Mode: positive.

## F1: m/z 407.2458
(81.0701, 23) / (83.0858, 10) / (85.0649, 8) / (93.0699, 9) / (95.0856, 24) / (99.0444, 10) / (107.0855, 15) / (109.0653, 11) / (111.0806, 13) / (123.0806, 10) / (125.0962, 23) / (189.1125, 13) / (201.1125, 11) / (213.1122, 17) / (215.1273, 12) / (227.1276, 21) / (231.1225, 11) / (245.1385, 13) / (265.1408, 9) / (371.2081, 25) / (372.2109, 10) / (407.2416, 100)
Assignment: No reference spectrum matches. No formula scored well. Small ions: 111.0806 C7H11O+, 109.0653 C7H9O+, 107.0855 C8H11+, 99.0444 C5H7O2+, 95.0856 C7H11+, 93.0699 C7H9+, 85.0649 C5H9O+, 83.0858 C6H11+, 81.0701 C6H9+. Retention 3.7 min.

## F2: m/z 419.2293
(55.0548, 21) = C4H7+ / (69.0703, 11) = C5H9+ / (83.0857, 86) = C6H11+ / (95.0856, 11) = C7H11+ / (97.1013, 55) = C7H13+ / (99.0442, 12) = C5H7O2+ / (107.0856, 21) = C8H11+ / (111.0805, 51) = C7H11O+ / (125.0962, 89) / (129.0912, 12) = C7H13O2+ / (139.0755, 11) = C8H11O2+ / (157.0861, 32) = C8H13O3+ / (171.1018, 17) = C9H15O3+ / (175.0967, 84) = C8H15O4+ / (189.1123, 85) = C9H17O4+ / (213.1124, 88) = C11H17O4+ / (227.1281, 100) = C12H19O4+ / (231.1229, 89) = C11H19O5+ / (245.1385, 98) = C12H21O5+ / (286.1297, 11) / (383.2070, 24) = C20H31O7+ / (401.2173, 50) = C20H33O8+
Assignment: Best ion formula, uncertain: C20H35O9+. Retention 3.7 min.

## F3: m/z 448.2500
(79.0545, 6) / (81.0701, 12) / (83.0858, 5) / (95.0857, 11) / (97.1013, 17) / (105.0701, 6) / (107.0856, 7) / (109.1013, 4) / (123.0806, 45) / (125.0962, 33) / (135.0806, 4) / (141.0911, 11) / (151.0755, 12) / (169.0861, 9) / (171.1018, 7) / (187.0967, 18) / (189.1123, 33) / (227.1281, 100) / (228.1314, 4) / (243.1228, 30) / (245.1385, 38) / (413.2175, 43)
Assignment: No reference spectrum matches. No formula scored well. Small ions: 171.1018 C9H15O3+, 141.0911 C8H13O2+, 107.0856 C8H11+, 105.0701 C8H9+, 97.1013 C7H13+, 95.0857 C7H11+, 81.0701 C6H9+, 79.0545 C6H7+. Retention 3.7 min.

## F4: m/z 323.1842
(71.0496, 15) = C4H7O+ / (81.0701, 31) = C6H9+ / (83.0857, 15) = C6H11+ / (89.0599, 25) / (93.0700, 17) = C7H9+ / (95.0492, 16) = C6H7O+ / (95.0856, 34) = C7H11+ / (99.0442, 21) = C5H7O2+ / (107.0856, 18) = C8H11+ / (109.0648, 15) = C7H9O+ / (123.0805, 18) / (127.0753, 15) = C7H11O2+ / (135.0806, 22) / (137.1326, 21) = C10H17+ / (151.0967, 21) = C6H15O4+ / (153.0912, 15) = C9H13O2+ / (155.1435, 17) = C10H19O+ / (157.1015, 14) = C12H13+ / (259.1695, 27) = C17H23O2+ / (287.1642, 15) = C18H23O3+ / (305.1743, 28) = C18H25O4+ / (323.1840, 100) = precursor
Assignment: Ion formula C18H27O5+; adduct and structure open. This scan alone may not settle the call. Confidence 0.94. Retention 3.7 min.

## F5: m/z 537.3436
(59.0498, 1) = C3H7O+ / (81.0703, 4) = C6H9+ / (85.0654, 2) = C5H9O+ / (93.0701, 3) = C7H9+ / (95.0494, 2) = C6H7O+ / (95.0859, 3) = C7H11+ / (97.1014, 2) = C7H13+ / (107.0857, 5) = C8H11+ / (109.0653, 3) = C7H9O+ / (121.1016, 3) / (123.0803, 2) / (125.0963, 7) / (133.1018, 3) / (141.0917, 1) = C8H13O2+ / (149.0970, 3) / (153.0917, 3) = C9H13O2+ / (163.1129, 1) = C11H15O+ / (189.1130, 2) = C9H17O4+ / (227.1270, 5) = C12H19O4+ / (245.1402, 3) / (519.3322, 4) = C30H47O7+ / (537.3431, 100) = precursor
Assignment: Best ion formula, uncertain: C30H49O8+. This scan alone may not settle the call. Confidence 0.67. Retention 3.7 min.

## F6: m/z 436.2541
(55.0548, 8) = C4H7+ / (69.0702, 5) = C5H9+ / (83.0857, 39) = C6H11+ / (97.1013, 28) = C7H13+ / (107.0857, 8) = C8H11+ / (111.0805, 26) = C7H11O+ / (125.0962, 48) / (129.0910, 6) = C7H13O2+ / (135.0805, 5) / (139.0754, 7) = C8H11O2+ / (153.0910, 5) = C9H13O2+ / (157.0861, 24) = C8H13O3+ / (171.1018, 14) = C9H15O3+ / (175.0967, 51) = C8H15O4+ / (189.1123, 54) = C9H17O4+ / (213.1123, 70) = C11H17O4+ / (227.1281, 84) = C12H19O4+ / (231.1229, 100) = C11H19O5+ / (245.1385, 99) = C12H21O5+ / (246.1418, 5) / (383.2068, 21) = C20H31O7+ / (401.2174, 57) = C20H33O8+
Assignment: Best ion formula, uncertain: C20H38NO9+. Retention 3.7 min.

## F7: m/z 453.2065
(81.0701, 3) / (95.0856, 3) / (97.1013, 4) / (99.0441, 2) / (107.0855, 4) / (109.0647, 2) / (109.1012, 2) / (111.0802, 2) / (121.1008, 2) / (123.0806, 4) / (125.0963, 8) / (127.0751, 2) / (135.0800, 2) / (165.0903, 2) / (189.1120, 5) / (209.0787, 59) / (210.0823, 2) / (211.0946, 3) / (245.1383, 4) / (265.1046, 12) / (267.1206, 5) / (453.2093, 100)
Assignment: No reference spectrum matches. No formula scored well. Small ions: 107.0855 C8H11+, 97.1013 C7H13+. Retention 3.7 min.

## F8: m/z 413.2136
(55.0548, 15) = C4H7+ / (79.0545, 23) = C6H7+ / (81.0701, 38) = C6H9+ / (83.0858, 26) = C6H11+ / (89.0599, 22) = C4H9O2+ / (93.0701, 14) = C7H9+ / (95.0857, 47) = C7H11+ / (97.1013, 44) = C7H13+ / (99.0441, 20) = C5H7O2+ / (105.0701, 17) = C8H9+ / (107.0856, 25) = C8H11+ / (109.1013, 18) = C8H13+ / (111.0806, 13) = C7H11O+ / (123.0806, 100) / (125.0962, 65) / (141.0910, 26) = C8H13O2+ / (149.0963, 13) / (153.0913, 14) = C9H13O2+ / (187.0968, 17) = C9H15O4+ / (189.1123, 43) = C9H17O4+ / (227.1281, 56) = C12H19O4+ / (413.2173, 40) = precursor
Assignment: Best ion formula, uncertain: C19H34NaO8+. Another ion of the same compound would help confirm this. Confidence 0.66. Retention 3.7 min.

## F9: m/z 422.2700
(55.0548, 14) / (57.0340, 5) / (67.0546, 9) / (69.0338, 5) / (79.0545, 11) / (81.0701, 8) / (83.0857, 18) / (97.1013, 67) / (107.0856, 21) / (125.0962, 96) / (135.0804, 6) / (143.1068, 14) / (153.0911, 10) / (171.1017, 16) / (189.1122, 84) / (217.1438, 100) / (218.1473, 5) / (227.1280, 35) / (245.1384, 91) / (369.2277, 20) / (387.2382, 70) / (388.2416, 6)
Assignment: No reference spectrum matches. No formula scored well. Small ions: 171.1017 C9H15O3+, 143.1068 C8H15O2+, 107.0856 C8H11+, 97.1013 C7H13+, 83.0857 C6H11+, 81.0701 C6H9+, 79.0545 C6H7+, 67.0546 C5H7+, 57.0340 C3H5O+, 55.0548 C4H7+. Retention 3.7 min.

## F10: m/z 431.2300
(79.0546, 14) = C6H7+ / (81.0701, 27) = C6H9+ / (95.0856, 24) = C7H11+ / (97.1013, 35) = C7H13+ / (99.0442, 19) = C5H7O2+ / (107.0856, 33) = C8H11+ / (119.0856, 24) = C9H11+ / (123.0805, 70) / (125.0962, 71) / (127.0755, 16) = C7H11O2+ / (127.1118, 18) = C8H15O+ / (135.0804, 14) / (141.0910, 20) = C8H13O2+ / (143.1067, 20) = C8H15O2+ / (151.0756, 21) = C9H11O2+ / (153.0910, 17) = C9H13O2+ / (187.0965, 21) = C9H15O4+ / (189.1122, 46) = C9H17O4+ / (227.1281, 100) = C12H19O4+ / (243.1224, 22) = C12H19O5+ / (245.1383, 29) = C12H21O5+ / (413.2171, 34) = C21H33O8+
Assignment: Best ion formula, uncertain: C21H35O9+. Retention 3.8 min.

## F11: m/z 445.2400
(55.0548, 19) = C4H7+ / (59.0497, 35) = C3H7O+ / (67.0547, 34) = C5H7+ / (71.0495, 21) = C4H7O+ / (81.0701, 22) = C6H9+ / (93.0699, 21) = C7H9+ / (95.0857, 24) = C7H11+ / (97.1013, 57) = C7H13+ / (99.0441, 34) = C5H7O2+ / (107.0856, 45) = C8H11+ / (109.0648, 24) = C7H9O+ / (109.1013, 84) = C8H13+ / (111.0805, 23) = C7H11O+ / (119.0857, 22) = C9H11+ / (123.0803, 21) / (125.0961, 100) / (135.0803, 20) / (143.1066, 27) = C8H15O2+ / (155.1067, 31) = C9H15O2+ / (173.1175, 55) = C9H17O3+ / (189.1122, 58) = C9H17O4+ / (227.1278, 44) = C12H19O4+
Assignment: Best ion formula, uncertain: C20H38NaO9+. Another ion of the same compound would help confirm this. Confidence 0.68. Retention 3.8 min.

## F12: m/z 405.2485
(55.0548, 20) = C4H7+ / (57.0340, 6) = C3H5O+ / (67.0546, 11) = C5H7+ / (69.0339, 5) = C4H5O+ / (69.0702, 5) = C5H9+ / (79.0545, 13) = C6H7+ / (81.0701, 11) = C6H9+ / (83.0857, 23) = C6H11+ / (97.1013, 74) = C7H13+ / (107.0856, 24) = C8H11+ / (125.0962, 100) / (135.0804, 7) / (143.1068, 14) = C8H15O2+ / (153.0911, 10) = C9H13O2+ / (171.1017, 16) = C9H15O3+ / (189.1122, 81) = C9H17O4+ / (199.1328, 5) = C11H19O3+ / (217.1438, 71) = C11H21O4+ / (227.1280, 36) = C12H19O4+ / (245.1384, 60) = C12H21O5+ / (369.2275, 15) = C20H33O6+ / (387.2382, 40) = C20H35O7+
Assignment: Best ion formula, uncertain: C20H37O8+. Retention 3.8 min.

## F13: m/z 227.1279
(55.0548, 17) = C4H7+ / (56.9653, 15) / (67.0546, 21) = C5H7+ / (69.0703, 10) = C5H9+ / (71.0495, 10) = C4H7O+ / (81.0701, 21) = C6H9+ / (83.0857, 15) = C6H11+ / (93.0700, 12) = C7H9+ / (95.0856, 12) = C7H11+ / (97.1013, 36) = C7H13+ / (99.0804, 13) = C6H11O+ / (107.0856, 19) = C8H11+ / (109.1013, 35) = C8H13+ / (123.0804, 14) / (125.0961, 47) / (151.1120, 11) = C10H15O+ / (176.0958, 39) / (185.1011, 56) / (189.1122, 25) = C9H17O4+ / (194.1063, 33) / (209.1539, 15) / (227.1280, 100) = precursor
Assignment: C12H19O4+; most likely C12H18O4 as [M+H]+. No structure assigned. Confidence 0.73. Retention 3.8 min.

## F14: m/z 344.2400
(71.0859, 25) = C5H11+ / (81.0701, 27) = C6H9+ / (93.0700, 30) = C7H9+ / (95.0856, 37) = C7H11+ / (99.0441, 26) = C5H7O2+ / (99.0805, 26) = C6H11O+ / (107.0856, 28) = C8H11+ / (123.0805, 41) / (125.0962, 31) / (131.0855, 30) = C10H11+ / (135.0805, 25) / (145.1013, 25) = C11H13+ / (151.1119, 27) = C10H15O+ / (153.0913, 35) = C9H13O2+ / (157.1223, 33) = C9H17O2+ / (163.1118, 26) = C11H15O+ / (173.0962, 27) / (191.1068, 52) / (209.1174, 65) / (273.1849, 34) / (291.1951, 100) / (309.2050, 57)
Assignment: Best ion formula, uncertain: C16H35NNaO5+. Another ion of the same compound would help confirm this. Confidence 0.79. Retention 3.8 min.

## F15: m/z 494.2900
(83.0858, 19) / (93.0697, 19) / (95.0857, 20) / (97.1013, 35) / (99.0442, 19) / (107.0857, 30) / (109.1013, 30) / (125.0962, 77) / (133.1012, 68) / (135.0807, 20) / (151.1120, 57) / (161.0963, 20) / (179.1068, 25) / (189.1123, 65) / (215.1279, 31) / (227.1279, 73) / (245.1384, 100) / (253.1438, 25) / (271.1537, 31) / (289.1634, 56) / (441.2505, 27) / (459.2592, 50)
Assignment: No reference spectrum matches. Formula candidates: C30H40NO5+ (score 0.65, explains 88%). Assuming C30H40NO5+: fragment formulas: 271.1537 C14H23O5+, 253.1438 C14H21O4+, 245.1384 C12H21O5+, 227.1279 C12H19O4+, 215.1279 C11H19O4+, 189.1123 C9H17O4+, 179.1068 C11H15O2+, 161.0963 C11H13O+, 151.1120 C10H15O+, 109.1013 C8H13+, 107.0857 C8H11+, 99.0442 C5H7O2+, 97.1013 C7H13+, 95.0857 C7H11+, 93.0697 C7H9+, 83.0858 C6H11+. Retention 3.8 min.

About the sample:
Sample origin: Homo sapiens
Acquired on: Q Exactive
Extract: ethanol-water (9:1)
Material: vagina
Clinical group: healthy
Method: C18 positive ESI, Q Exactive
Data set: Amerindians UrbanizationGradient
